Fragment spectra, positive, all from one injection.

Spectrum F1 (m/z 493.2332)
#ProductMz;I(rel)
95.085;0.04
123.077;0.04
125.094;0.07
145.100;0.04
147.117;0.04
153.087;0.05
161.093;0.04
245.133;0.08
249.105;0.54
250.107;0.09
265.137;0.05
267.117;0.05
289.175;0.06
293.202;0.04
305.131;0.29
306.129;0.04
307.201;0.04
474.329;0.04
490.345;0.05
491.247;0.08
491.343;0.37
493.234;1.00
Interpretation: Small ions: 147.117 C11H15+. tR 5.3 min.

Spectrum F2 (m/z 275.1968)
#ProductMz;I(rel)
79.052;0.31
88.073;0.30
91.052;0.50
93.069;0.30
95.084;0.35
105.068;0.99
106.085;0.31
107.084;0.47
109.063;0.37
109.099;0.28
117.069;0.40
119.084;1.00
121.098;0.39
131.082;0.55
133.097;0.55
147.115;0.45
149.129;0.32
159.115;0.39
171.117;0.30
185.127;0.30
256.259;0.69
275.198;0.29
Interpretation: Small ions: 106.085 C4H12NO2+. tR 5.4 min.

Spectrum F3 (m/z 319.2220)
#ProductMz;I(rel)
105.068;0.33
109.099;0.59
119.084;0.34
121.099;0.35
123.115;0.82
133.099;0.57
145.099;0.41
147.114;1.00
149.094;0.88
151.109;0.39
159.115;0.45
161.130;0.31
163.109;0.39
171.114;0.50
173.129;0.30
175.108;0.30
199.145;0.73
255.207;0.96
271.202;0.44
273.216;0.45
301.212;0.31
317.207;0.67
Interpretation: Ranked ion formulas (unconfirmed): C15H31N2O5+, score 0.60. Top candidate: [M+H]+ of C15H30N2O5. Assuming C15H31N2O5+: fragments: 301.212 C15H29N2O4+, 273.216 C14H29N2O3+, 271.202 C14H27N2O3+, 255.207 C14H27N2O2+, 199.145 C10H19N2O2+, 175.108 C7H15N2O3+, 173.129 C8H17N2O2+, 171.114 C8H15N2O2+, 163.109 C6H15N2O3+, 161.130 C7H17N2O2+, 151.109 C5H15N2O3+, 149.094 C5H13N2O3+, 147.114 C6H15N2O2+, 145.099 C6H13N2O2+, 133.099 C5H13N2O2+, 123.115 C9H15+. Precursor loses H2O to 301.212, CH2O2 to 273.216, CH2O2 + H2O to 255.207. tR 5.4 min.

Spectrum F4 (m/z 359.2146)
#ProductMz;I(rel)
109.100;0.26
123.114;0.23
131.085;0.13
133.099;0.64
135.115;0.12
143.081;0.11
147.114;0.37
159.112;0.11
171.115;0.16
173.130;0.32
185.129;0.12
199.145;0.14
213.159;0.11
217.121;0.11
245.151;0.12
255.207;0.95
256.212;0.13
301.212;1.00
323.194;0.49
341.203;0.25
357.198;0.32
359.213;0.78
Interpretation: Precursor loses H2O to 341.203, 2 H2O to 323.194, C6H10O4 to 213.159. tR 5.4 min.

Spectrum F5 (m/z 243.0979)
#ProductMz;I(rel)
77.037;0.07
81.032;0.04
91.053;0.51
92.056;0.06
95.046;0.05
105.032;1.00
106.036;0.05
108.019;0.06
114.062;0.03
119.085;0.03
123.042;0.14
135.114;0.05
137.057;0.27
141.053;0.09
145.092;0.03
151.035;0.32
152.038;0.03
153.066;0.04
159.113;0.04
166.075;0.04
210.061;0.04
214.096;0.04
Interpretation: Ranked ion formulas (unconfirmed): C10H15N2O5+, score 0.44. tR 5.4 min.

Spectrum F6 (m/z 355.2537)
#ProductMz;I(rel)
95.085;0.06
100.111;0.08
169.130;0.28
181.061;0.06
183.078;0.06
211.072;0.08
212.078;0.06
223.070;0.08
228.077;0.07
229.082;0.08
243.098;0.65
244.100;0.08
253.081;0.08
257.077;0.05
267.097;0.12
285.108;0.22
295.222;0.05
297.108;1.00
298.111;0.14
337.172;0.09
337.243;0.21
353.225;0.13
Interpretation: Precursor loses H2O to 337.243. Small ions: 100.111 C6H14N+. tR 5.4 min.

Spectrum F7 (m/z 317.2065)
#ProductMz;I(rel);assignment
105.068;0.11;
107.085;0.07;C8H11+
119.084;0.07;C9H11+
121.099;0.20;C4H13N2O2+
125.094;0.06;
131.082;0.08;C5H11N2O2+
135.078;0.09;C4H11N2O3+
135.114;0.06;C5H15N2O2+
139.109;0.06;
145.099;0.09;C6H13N2O2+
147.114;0.16;C6H15N2O2+
149.093;1.00;C5H13N2O3+
150.097;0.10;
151.109;0.07;C5H15N2O3+
159.114;0.10;C7H15N2O2+
163.108;0.19;C6H15N2O3+
171.114;0.06;C8H15N2O2+
197.129;0.06;C10H17N2O2+
253.190;0.08;C14H25N2O2+
271.202;0.09;C14H27N2O3+
315.191;0.07;
317.206;0.09;C15H29N2O5+ precursor
Interpretation: Tentative composition C15H29N2O5+. The call may need more than this one scan. tR 5.5 min.

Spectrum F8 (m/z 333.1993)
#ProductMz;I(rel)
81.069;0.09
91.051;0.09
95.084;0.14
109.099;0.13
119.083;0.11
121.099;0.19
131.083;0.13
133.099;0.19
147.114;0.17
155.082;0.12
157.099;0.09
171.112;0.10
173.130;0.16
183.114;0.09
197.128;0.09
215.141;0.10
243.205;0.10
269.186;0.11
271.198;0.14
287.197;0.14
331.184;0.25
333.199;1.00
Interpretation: Ranked ion formulas (unconfirmed): C15H29N2O6+, score 0.21. tR 5.5 min.

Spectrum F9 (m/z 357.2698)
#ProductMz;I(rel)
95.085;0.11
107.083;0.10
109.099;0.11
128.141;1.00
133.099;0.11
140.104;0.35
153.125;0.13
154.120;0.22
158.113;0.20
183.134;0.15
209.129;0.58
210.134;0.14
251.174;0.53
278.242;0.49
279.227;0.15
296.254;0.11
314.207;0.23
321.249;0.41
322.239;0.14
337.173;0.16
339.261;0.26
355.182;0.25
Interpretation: Precursor loses H2O to 339.261, 2 H2O to 321.249. tR 5.6 min.

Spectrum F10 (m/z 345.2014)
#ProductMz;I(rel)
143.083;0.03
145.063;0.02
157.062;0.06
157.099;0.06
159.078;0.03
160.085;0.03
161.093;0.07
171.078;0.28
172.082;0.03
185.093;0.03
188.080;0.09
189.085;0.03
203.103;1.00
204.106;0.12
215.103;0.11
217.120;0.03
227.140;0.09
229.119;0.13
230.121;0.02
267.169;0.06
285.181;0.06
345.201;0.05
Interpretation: Ranked ion formulas (unconfirmed): C16H29N2O6+, score 0.25. tR 5.7 min.

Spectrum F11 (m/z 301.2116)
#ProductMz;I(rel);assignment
95.084;0.25;
105.069;0.26;
109.098;0.32;
117.068;0.39;
119.083;0.21;
123.114;0.23;
129.068;0.22;
131.083;0.82;
133.099;1.00;
143.083;0.44;
145.097;0.34;
147.114;0.26;
155.082;0.61;
159.114;0.63;
169.097;0.40;
171.114;0.38;
183.113;0.31;
185.130;0.24;
197.128;0.37;
211.144;0.39;
253.191;0.67;
255.169;0.29;C16H24NaO+
Interpretation: Tentative composition C18H30NaO2+. Another ion of the same compound would help confirm this. tR 5.7 min.

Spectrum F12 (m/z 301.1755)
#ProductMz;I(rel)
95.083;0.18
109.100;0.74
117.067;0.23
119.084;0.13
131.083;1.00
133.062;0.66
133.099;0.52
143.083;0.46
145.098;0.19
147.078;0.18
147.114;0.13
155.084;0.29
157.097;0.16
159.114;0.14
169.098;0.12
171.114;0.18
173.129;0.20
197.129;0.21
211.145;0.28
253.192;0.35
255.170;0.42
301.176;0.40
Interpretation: Ranked ion formulas (unconfirmed): C14H25N2O5+, score 0.87. Top candidate: [M+H]+ of C14H24N2O5. Assuming C14H25N2O5+: fragment formulas: 255.170 C13H23N2O3+, 211.145 C11H19N2O2+, 197.129 C10H17N2O2+, 173.129 C8H17N2O2+, 171.114 C8H15N2O2+, 169.098 C8H13N2O2+, 159.114 C7H15N2O2+, 157.097 C7H13N2O2+, 155.084 C12H11+, 147.114 C6H15N2O2+, 145.098 C6H13N2O2+, 143.083 C6H11N2O2+, 133.099 C5H13N2O2+, 133.062 C4H9N2O3+, 131.083 C5H11N2O2+, 119.084 C9H11+, 117.067 C4H9N2O2+, 109.100 C8H13+. Precursor loses CH2O2 to 255.170. tR 5.7 min.

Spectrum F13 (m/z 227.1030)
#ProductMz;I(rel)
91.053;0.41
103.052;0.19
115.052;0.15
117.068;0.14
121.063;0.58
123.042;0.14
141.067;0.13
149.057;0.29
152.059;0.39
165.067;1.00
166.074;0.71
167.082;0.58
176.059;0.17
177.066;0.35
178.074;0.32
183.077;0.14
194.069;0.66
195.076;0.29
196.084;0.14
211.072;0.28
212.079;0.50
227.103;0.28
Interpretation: Likely calcium adduct ion: CaC4H19N4O4+. tR 5.7 min.

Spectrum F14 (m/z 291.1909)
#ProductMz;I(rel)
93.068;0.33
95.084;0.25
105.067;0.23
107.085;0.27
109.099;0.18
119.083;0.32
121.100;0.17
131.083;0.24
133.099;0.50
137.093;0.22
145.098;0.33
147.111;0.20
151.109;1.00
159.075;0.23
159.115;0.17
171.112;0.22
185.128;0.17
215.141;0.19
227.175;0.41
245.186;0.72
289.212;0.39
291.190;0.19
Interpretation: Precursor loses CH2O2 to 245.186, CH2O2 + H2O to 227.175. Small ions: 147.111 C6H15N2O2+. tR 5.8 min.

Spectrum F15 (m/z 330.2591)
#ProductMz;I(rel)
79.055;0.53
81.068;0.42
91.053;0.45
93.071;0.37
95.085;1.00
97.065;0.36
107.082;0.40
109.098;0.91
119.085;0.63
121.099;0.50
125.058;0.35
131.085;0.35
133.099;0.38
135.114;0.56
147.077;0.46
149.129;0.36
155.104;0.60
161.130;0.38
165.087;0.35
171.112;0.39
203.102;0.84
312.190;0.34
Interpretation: Small ions: 93.071 C7H9+, 79.055 C6H7+. tR 5.8 min.

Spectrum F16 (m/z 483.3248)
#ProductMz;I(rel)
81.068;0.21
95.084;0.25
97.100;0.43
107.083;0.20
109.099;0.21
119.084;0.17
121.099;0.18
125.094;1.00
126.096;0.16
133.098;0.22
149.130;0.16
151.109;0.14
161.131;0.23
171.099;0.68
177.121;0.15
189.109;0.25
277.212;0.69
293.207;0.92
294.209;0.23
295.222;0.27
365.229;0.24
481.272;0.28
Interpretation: Small ions: 97.100 C7H13+. tR 5.8 min.

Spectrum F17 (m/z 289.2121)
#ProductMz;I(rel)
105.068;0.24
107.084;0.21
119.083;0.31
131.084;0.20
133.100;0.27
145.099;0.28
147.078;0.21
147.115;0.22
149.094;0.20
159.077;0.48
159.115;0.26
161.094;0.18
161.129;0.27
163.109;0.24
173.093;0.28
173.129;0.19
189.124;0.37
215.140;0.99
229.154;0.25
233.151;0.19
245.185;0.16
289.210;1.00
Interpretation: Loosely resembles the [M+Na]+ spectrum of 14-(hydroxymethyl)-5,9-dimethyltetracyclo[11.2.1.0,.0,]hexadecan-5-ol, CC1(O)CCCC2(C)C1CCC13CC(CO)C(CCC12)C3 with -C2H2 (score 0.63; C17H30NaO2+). Ranked ion formulas (unconfirmed): C14H29N2O4+, score 0.52. Top candidate: [M+H]+ of C14H28N2O4. Assuming C14H29N2O4+: main product ions: 245.185 C12H25N2O3+, 233.151 C10H21N2O4+, 229.154 C11H21N2O3+, 215.140 C10H19N2O3+, 189.124 C8H17N2O3+, 173.129 C8H17N2O2+, 173.093 C7H13N2O3+, 163.109 C6H15N2O3+, 161.129 C7H17N2O2+, 159.077 C6H11N2O3+, 149.094 C5H13N2O3+, 133.100 C10H13+, 131.084 C10H11+, 119.083 C4H11N2O2+, 105.068 C8H9+. Precursor loses C4H8 to 233.151. tR 5.8 min.

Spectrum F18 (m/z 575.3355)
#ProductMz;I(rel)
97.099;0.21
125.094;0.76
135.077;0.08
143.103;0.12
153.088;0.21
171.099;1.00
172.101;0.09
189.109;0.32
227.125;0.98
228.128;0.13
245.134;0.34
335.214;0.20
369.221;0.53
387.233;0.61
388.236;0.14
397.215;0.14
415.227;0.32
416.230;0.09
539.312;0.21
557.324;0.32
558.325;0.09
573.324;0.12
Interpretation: Precursor loses H2O to 557.324, 2 H2O to 539.312. tR 5.8 min.

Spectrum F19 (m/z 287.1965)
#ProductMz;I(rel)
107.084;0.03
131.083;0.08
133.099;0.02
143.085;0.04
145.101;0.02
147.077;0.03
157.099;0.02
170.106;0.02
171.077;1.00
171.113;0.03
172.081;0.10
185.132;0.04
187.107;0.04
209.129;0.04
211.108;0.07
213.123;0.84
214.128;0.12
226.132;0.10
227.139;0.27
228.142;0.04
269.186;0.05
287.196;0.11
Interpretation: Ranked ion formulas (unconfirmed): C14H27N2O4+, score 0.84. Top candidate: [M+H]+ of C14H26N2O4. Assuming C14H27N2O4+: peaks explained: 269.186 C14H25N2O3+, 227.139 C11H19N2O3+, 213.123 C10H17N2O3+, 171.077 C7H11N2O3+, 131.083 C5H11N2O2+. tR 6.0 min.

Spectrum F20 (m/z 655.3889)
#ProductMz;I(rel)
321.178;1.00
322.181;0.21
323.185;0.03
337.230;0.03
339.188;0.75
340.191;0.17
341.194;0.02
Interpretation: Ranked ion formulas (unconfirmed): C35H61O7P2+, score 0.22. tR 6.2 min.

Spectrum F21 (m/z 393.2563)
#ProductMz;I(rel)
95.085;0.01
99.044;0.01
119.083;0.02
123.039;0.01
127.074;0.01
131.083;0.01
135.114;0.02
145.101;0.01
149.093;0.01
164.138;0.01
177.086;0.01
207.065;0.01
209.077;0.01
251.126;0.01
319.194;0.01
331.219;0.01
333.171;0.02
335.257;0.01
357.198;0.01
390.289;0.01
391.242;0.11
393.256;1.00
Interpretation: Tentative composition C21H38NaO5+. A better scan would help confirm this. tR 6.2 min.

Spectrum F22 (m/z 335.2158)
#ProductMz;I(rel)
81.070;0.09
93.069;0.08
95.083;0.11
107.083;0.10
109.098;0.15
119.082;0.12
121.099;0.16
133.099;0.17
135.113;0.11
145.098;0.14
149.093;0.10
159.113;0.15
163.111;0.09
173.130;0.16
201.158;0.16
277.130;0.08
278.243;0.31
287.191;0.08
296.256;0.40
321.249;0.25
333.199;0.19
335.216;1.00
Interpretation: Unassigned. tR 6.2 min.

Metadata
Organism: Mus musculus
Instrument: maXis
Preparation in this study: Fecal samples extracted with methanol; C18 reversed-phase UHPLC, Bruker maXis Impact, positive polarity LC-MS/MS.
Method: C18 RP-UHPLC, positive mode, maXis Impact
Material: feces
Extract: methanol
Title: SEED Mouse Fecal
Keywords: mouse, fecal, SEED
